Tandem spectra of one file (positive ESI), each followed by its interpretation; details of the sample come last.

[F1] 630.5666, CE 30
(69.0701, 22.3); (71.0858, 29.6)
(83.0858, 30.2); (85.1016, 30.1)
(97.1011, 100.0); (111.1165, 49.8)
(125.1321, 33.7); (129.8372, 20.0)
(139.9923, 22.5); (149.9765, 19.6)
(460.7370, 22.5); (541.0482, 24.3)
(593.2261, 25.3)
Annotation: Likely formula C37H72O6 ([M+NH4]+, ion C37H76NO6+). This scan alone may not settle the call. Observed at 12.3 min.
Possible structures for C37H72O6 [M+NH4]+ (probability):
- CC(CCCCCCCCCCCCCCCCCCCCCCCCCCCCC(=O)O)OC1OC(C)C(O)CC1O: 0.14
- none of these: 0.86
Peaks:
- 69.0701 C5H9+
- 71.0858 C5H11+
- 83.0858 C6H11+
- 85.1016 C6H13+
- 97.1011 C7H13+
- 111.1165 C8H15+
- 125.1321 C9H17+

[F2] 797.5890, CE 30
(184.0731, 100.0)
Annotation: Tentative composition C45H83NO8P+. Observed at 12.3 min.

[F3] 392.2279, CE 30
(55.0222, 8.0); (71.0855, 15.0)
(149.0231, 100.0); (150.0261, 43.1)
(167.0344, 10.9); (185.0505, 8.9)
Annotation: Tentatively CCC=CCC1C(CC(=O)O)CCC1OC1OC(CO)C(O)C(O)C1O or a related isomer (C18H30O8, [M+NH4]+). The call may need more than this one scan. The spectrum may be mixed. Observed at 12.3 min.
Possible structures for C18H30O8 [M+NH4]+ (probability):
- CCC=CCC1C(CC(=O)O)CCC1OC1OC(CO)C(O)C(O)C1O: 0.27
- CCC=CCC1CCC(OC2OC(CO)C(O)C(O)C2O)C1CC(=O)O: 0.04
- none of these: 0.69
Peaks:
- 71.0855 C5H11+
- 149.0231 C8H5O3+
- 167.0344 C8H7O4+

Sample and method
Species: Caenorhabditis elegans
Mass spectrometer: Thermo Orbitrap ID-X Tribrid
Study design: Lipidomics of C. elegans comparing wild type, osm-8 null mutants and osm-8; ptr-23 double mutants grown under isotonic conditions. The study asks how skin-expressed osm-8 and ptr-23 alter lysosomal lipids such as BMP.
Sample: time: day 1 adult; method: positive mode lipidomics, C18; material: whole worms (day 1 adults); genotype: osm-8(dr170) ptr-23(dr180) double mutant; medium: NGM plates with OP50, 51 mM NaCl
Data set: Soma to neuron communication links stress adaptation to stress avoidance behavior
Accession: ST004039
